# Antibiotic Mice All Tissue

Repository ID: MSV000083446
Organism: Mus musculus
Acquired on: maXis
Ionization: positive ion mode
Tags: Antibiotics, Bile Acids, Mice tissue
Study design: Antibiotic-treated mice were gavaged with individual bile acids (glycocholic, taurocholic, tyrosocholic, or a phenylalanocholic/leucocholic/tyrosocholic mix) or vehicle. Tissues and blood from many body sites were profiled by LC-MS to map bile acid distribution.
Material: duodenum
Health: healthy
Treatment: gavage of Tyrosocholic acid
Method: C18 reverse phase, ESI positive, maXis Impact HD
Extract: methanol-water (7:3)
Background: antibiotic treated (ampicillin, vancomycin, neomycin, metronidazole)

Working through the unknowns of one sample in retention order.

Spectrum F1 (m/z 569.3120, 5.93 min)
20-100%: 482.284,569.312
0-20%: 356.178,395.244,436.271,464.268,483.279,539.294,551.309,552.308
Ion C25H46N4NaO9+, likely [M+Na]+ of C25H46N4O9; structure open. This ion alone may not settle the call. (p = 0.89)

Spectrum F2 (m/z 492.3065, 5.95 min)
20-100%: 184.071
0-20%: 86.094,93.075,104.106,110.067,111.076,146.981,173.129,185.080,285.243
Fragments: 285.243 C17H33O3+, 185.080 C9H13O4+, 184.071 C5H15NO4P+, 104.106 C5H14NO+, 86.094 C5H12N+. Best ion formula, uncertain: C24H47NO7P+. (p = 0.82)

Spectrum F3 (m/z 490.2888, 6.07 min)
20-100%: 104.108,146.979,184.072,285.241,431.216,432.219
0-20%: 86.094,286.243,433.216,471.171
Neutral losses: C3H9N to 431.216. Main product ions: 431.216 C19H37NaO7P+, 285.241 C17H33O3+, 104.108 C5H14NO+. A weak lead: LPC 14:0, C22H46NO7P, [M+Na]+. (p = 0.68)
